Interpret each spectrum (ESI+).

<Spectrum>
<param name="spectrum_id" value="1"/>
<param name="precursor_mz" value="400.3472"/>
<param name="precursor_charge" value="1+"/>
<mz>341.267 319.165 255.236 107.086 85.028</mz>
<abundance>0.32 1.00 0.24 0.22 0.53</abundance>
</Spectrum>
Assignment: Ion formula probably C23H46NO4+. Retention 209 s.

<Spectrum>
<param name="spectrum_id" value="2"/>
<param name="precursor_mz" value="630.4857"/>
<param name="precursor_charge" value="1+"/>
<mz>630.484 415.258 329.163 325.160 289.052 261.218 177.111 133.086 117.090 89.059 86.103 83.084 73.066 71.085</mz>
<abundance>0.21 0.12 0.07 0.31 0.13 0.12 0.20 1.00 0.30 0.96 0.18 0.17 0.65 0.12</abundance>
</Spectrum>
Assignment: Tentatively CCCCCCCCCCCOCCOCCOCCOCCOCCOCCOCCOCCOCCOCCO or a related isomer (C31H64O11, [M+NH4]+). (p = 0.51). Retention 195 s.
Peaks:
  71.085: C5H11+
  73.066: C4H9O+
  83.084: C6H11+
  89.059: C4H9O2+
  117.090: C6H13O2+
  133.086: C6H13O3+
  177.111: C8H17O4+
  630.484: C31H68NO11+ precursor
Possible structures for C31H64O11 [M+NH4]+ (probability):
  CCCCCCCCCCCOCCOCCOCCOCCOCCOCCOCCOCCOCCOCCO: 17%
  CCCCCC(CCCCC)OCCOCCOCCOCCOCCOCCOCCOCCOCCOCCO: 3%
  none of these: 80%

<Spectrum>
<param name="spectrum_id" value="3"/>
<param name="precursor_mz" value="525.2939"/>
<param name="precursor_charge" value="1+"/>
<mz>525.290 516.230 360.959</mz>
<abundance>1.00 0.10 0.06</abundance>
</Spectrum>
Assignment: Ion formula probably C22H46NaO12+. This ion alone may not settle the call. Retention 45 s.

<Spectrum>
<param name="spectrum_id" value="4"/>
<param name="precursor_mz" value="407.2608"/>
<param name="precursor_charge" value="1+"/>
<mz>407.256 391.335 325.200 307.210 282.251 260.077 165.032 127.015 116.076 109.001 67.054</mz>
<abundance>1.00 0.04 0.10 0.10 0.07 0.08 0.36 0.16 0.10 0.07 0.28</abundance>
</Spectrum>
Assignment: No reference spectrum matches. Candidate ion formulas, none certain: C20H40O6P+, score 0.09. Small ions: 67.054 C5H7+. Retention 235 s.

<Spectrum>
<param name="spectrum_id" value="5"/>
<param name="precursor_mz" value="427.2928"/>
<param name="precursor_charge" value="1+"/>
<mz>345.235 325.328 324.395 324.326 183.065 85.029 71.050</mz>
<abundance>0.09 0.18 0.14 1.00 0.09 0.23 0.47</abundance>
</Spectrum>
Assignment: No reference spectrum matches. No confident formula. Small ions: 85.029 C4H5O2+, 71.050 C4H7O+. Retention 244 s.

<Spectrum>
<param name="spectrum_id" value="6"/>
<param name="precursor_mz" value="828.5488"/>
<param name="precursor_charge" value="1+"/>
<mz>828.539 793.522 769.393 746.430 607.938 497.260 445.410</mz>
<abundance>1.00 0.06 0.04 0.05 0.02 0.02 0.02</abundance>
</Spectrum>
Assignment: Ion formula probably C44H79NO11P+. A better scan would help confirm this. Retention 241 s.

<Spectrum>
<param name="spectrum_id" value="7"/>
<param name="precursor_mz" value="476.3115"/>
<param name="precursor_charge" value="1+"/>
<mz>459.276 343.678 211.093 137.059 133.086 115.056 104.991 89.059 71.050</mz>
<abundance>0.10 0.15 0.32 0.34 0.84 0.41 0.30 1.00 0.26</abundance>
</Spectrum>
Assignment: [M+NH4]+ of C20H42O11, probably decaethylene glycol, OCCOCCOCCOCCOCCOCCOCCOCCOCCOCCO. Class: Organooxygen compounds. (p = 0.85). Retention 43 s.
Peaks:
  71.050: C4H7O+
  89.059: C4H9O2+
  133.086: C6H13O3+
  137.059: C8H9O2+
  459.276: C20H43O11+ loss of NH3
Possible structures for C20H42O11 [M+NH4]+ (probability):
  decaethylene glycol, OCCOCCOCCOCCOCCOCCOCCOCCOCCOCCO: 85%
  none of these: 15%

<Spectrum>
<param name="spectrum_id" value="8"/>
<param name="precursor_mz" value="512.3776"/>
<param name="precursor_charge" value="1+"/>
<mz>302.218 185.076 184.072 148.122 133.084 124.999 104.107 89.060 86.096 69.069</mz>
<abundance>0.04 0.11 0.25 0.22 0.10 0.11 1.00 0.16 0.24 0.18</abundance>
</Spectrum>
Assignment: C25H55NO7P+; most likely C25H54NO7P as [M+H]+. No structure assigned. (p = 0.90). Retention 217 s.
Peaks:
  69.069: C5H9+
  86.096: C5H12N+
  104.107: C5H14NO+
  124.999: C2H6O4P+
  184.072: C9H12O4+•
Possible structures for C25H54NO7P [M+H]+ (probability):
  1-O-(2-methoxyhexadecyl)-glycerol-3-phosphocholine, CCCCCCCCCCCCCCC(COCC(O)COP(=O)([O-])OCC[N+](C)(C)C)OC: 30%
  none of these: 70%

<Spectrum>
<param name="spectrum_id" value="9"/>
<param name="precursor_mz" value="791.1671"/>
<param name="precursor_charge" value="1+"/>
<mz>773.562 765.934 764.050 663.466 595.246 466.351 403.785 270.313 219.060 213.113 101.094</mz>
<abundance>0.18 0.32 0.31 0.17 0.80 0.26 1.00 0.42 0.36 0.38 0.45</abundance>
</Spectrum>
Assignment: Ion formula probably C40H32NaO16+. This ion alone may not settle the call. Retention 173 s.

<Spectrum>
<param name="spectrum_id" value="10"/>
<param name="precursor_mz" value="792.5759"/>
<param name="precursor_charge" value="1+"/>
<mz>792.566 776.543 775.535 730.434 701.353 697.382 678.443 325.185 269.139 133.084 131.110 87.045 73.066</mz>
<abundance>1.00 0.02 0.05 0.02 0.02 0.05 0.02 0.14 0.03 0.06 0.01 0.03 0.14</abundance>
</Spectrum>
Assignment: Ion formula probably C38H82NO15+. A better scan would help confirm this. Retention 182 s.

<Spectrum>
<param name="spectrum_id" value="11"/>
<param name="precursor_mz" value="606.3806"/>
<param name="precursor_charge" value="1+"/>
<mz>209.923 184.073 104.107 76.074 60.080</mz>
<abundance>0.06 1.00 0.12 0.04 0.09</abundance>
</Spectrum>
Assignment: Ion formula probably C30H57NO9P+. Class: Glycerophospholipids. (p = 0.82). Retention 220 s.
Peaks:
  60.080: C3H10N+
  104.107: C5H14NO+
  184.073: C5H15NO4P+

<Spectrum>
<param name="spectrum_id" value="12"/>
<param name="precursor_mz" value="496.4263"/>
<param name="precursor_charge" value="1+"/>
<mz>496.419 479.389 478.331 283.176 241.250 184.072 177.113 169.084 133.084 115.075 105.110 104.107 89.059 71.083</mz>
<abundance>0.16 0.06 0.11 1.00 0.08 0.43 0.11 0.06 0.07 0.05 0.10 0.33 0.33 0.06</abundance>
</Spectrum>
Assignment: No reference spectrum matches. No confident formula. Small ions: 104.107 C5H14NO+, 89.059 C4H9O2+. Retention 237 s.

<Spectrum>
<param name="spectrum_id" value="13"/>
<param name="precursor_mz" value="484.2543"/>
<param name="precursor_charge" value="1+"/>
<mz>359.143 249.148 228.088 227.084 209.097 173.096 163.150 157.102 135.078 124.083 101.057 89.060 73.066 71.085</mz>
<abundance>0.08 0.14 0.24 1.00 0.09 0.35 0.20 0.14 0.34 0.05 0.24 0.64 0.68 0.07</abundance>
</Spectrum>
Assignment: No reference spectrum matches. No confident formula. Small ions: 157.102 C12H13+, 89.060 C4H9O2+, 73.066 C4H9O+, 71.085 C5H11+. Retention 160 s.

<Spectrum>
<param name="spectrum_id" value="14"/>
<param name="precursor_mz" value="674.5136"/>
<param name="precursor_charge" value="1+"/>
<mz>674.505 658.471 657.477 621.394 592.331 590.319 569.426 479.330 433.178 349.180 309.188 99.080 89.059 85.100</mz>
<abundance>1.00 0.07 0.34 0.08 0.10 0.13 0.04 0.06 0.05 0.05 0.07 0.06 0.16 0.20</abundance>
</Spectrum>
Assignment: Ion formula probably C33H72NO12+. A better scan would help confirm this. Retention 194 s.

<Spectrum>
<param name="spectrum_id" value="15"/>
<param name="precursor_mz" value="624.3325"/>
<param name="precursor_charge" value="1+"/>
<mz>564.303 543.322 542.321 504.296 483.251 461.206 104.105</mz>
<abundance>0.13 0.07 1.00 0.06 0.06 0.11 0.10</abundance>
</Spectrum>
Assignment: A weak lead: PC 22:4;O, C30H52NO9P, [M+Na]+. (p = 0.61). Retention 205 s.
Peaks:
  461.206: C23H35NaO6P+
  564.303: C28H48NNaO7P+ loss of C2H4O2

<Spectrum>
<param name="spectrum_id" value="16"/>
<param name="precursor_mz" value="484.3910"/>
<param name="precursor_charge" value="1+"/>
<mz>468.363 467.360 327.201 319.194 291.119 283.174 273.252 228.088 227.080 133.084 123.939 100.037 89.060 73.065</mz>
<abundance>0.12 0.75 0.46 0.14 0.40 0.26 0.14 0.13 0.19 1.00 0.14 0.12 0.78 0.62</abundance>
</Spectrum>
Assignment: Ion formula probably C24H54NO8+. A better scan would help confirm this. (p = 0.73). Retention 212 s.
Peaks:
  73.065: C4H9O+
  89.060: C4H9O2+
  283.174: C12H27O7+
  327.201: C14H31O8+
  467.360: C24H51O8+ loss of NH3
Possible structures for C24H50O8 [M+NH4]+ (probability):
  CCCCCCCCCCOCCOCCOCCOCCOCCOCCOCCO: 29%
  CCCCCCCCCCC(O)COCCOCCOCCOCCOCCOCCO: 4%
  none of these: 67%

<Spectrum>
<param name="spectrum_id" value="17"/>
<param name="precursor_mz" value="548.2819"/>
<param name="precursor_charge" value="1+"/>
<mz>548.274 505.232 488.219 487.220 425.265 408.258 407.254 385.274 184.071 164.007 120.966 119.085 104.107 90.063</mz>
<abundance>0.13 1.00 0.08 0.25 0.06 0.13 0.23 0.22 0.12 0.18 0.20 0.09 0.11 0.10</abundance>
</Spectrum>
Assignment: A weak lead: LPE 22:6, C27H44NO7P, [M+Na]+. (p = 0.64). Retention 202 s.
Peaks:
  104.107: C5H14NO+
  119.085: C9H11+
  385.274: C25H37O3+
  407.254: C25H36NaO3+
  487.220: C25H37NaO6P+ loss of C2H7NO
  488.219: C24H36NNaO6P+ loss of C3H8O
  505.232: C25H39NaO7P+ loss of C2H5N
  548.274: C27H44NNaO7P+ precursor

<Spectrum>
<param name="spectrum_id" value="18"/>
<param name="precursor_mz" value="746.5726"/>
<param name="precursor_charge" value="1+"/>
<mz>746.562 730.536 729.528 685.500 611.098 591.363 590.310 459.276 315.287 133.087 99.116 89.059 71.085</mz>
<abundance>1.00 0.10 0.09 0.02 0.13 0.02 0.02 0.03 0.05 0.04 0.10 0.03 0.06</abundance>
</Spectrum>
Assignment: Ion formula probably C37H80NO13+. A better scan would help confirm this. Retention 199 s.

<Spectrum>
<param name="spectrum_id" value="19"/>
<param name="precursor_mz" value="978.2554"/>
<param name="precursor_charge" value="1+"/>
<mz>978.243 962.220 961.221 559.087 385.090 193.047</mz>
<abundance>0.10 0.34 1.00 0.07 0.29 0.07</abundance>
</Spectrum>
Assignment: [M+NH4]+ of C50H40O20, probably O=C1OCCOC(=O)c2ccc(cc2)C(=O)OCCOC(=O)c2ccc(cc2)C(=O)OCCOC(=O)c2ccc(cc2)C(=O)OCCOC(=O)c2ccc(cc2)C(=O)OCCOC(=O)c2ccc1cc2. (p = 0.79). Retention 177 s.
Peaks:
  385.090: C20H17O8+
  559.087: C29H19O12+
  961.221: C50H41O20+ loss of NH3
  962.220: C50H42O20+•
  978.243: C50H44NO20+ precursor
Possible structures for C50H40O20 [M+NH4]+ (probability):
  O=C1OCCOC(=O)c2ccc(cc2)C(=O)OCCOC(=O)c2ccc(cc2)C(=O)OCCOC(=O)c2ccc(cc2)C(=O)OCCOC(=O)c2ccc(cc2)C(=O)OCCOC(=O)c2ccc1cc2: 79%
  none of these: 21%

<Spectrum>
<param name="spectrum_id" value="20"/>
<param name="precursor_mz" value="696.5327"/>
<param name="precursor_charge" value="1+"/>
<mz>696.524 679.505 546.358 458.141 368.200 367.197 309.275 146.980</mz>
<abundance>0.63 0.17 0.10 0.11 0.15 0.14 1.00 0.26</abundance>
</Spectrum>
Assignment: Ion formula C36H74NO11+; adduct and structure open. A better scan would help confirm this. Retention 250 s.

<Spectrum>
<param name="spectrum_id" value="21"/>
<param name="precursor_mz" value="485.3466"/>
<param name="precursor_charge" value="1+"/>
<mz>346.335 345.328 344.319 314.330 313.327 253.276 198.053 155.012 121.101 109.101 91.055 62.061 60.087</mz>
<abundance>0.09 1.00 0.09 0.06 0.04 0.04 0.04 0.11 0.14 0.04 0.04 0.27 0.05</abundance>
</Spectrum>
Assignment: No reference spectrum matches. No confident formula. Small ions: 121.101 C9H13+, 62.061 C2H8NO+. Retention 227 s.

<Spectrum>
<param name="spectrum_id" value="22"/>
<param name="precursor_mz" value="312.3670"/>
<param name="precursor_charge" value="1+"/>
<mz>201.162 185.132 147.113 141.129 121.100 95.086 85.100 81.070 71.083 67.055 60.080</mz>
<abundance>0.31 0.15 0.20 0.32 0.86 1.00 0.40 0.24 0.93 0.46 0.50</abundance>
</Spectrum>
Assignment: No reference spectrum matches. No confident formula. Small ions: 95.086 C7H11+, 85.100 C6H13+, 81.070 C6H9+, 67.055 C5H7+, 60.080 C3H10N+. Retention 238 s.

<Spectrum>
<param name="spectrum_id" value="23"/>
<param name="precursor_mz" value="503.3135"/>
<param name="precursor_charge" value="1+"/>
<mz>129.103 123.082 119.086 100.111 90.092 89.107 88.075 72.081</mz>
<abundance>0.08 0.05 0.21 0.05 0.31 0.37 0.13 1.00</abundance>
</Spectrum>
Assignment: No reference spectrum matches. Candidate ion formulas, none certain: C21H48N2O9P+, score 0.12; C28H43N2O6+, score 0.10. Small ions: 129.103 C6H13N2O+, 119.086 C9H11+, 100.111 C6H14N+, 90.092 C4H12NO+, 89.107 C4H13N2+, 88.075 C4H10NO+, 72.081 C4H10N+. Retention 164 s.

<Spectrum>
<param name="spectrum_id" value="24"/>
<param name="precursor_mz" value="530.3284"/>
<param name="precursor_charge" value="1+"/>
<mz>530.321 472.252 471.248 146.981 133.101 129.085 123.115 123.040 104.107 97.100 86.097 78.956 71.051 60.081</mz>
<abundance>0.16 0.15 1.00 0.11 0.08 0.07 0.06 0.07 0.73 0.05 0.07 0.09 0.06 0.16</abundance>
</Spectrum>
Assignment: A weak lead: LPC 17:1, C25H50NO7P, [M+Na]+. (p = 0.63). Retention 208 s.
Peaks:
  60.081: C3H10N+
  86.097: C5H12N+
  97.100: C7H13+
  104.107: C5H14NO+
  123.040: C5H8NaO2+
  133.101: C10H13+
  146.981: C2H5NaO4P+
  471.248: C22H41NaO7P+ loss of C3H9N
  530.321: C25H50NNaO7P+ precursor

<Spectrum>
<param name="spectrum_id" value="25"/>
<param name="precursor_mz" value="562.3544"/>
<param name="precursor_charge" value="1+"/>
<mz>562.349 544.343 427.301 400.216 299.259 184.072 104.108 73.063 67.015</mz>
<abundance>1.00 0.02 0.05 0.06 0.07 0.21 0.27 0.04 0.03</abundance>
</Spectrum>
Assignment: Probably PC 20:2, C28H52NO8P, as [M+H]+. (p = 0.78). Retention 204 s.
Peaks:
  104.108: C5H14NO+
  184.072: C5H15NO4P+
  299.259: C18H35O3+
  562.349: C28H53NO8P+ precursor

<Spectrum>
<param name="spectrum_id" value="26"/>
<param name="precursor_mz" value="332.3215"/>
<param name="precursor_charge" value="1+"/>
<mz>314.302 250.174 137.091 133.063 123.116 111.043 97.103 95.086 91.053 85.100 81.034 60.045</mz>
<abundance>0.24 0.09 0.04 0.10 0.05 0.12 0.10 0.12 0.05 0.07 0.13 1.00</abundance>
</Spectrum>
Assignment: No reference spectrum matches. No confident formula. Small ions: 123.116 C9H15+, 95.086 C7H11+, 81.034 C5H5O+, 60.045 C2H6NO+. Retention 210 s.

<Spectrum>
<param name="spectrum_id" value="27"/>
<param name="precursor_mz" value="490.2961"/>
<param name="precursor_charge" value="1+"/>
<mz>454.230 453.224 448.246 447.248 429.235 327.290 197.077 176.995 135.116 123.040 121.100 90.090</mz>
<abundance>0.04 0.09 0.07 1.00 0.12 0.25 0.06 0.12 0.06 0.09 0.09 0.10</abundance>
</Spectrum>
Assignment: A weak lead: LPE 17:0, C22H46NO7P, [M+Na]+. (p = 0.54). Retention 238 s.
Peaks:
  121.100: C9H13+
  135.116: C10H15+
  327.290: C20H39O3+
  429.235: C20H39NaO6P+ loss of C2H7NO
  447.248: C20H41NaO7P+ loss of C2H5N

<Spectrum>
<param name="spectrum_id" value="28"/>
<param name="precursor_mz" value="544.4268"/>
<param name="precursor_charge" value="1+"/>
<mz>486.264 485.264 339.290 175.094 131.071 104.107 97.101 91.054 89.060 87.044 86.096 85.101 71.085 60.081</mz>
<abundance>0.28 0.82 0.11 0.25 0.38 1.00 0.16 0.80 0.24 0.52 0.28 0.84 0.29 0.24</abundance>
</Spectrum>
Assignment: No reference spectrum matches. No confident formula. Small ions: 131.071 C6H11O3+, 104.107 C5H14NO+, 97.101 C7H13+, 91.054 C7H7+, 89.060 C4H9O2+, 87.044 C4H7O2+, 86.096 C5H12N+, 85.101 C6H13+, 71.085 C5H11+, 60.081 C3H10N+. Retention 236 s.

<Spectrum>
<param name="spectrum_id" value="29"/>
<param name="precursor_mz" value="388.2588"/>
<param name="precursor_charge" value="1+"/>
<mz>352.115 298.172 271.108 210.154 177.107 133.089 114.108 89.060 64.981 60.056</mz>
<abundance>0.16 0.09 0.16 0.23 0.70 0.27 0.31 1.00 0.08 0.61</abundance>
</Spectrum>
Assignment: Ion formula C16H38NO9+; adduct and structure open. Class: Organooxygen compounds. A better scan would help confirm this. (p = 0.97). Retention 48 s.
Peaks:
  89.060: C4H9O2+

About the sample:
Instrument: 6560 Q-TOF LC/MS
Study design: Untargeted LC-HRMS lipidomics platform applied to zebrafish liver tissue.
Run type: pooled QC
Title: Lipidomics of zebrafish liver tissues
Accession: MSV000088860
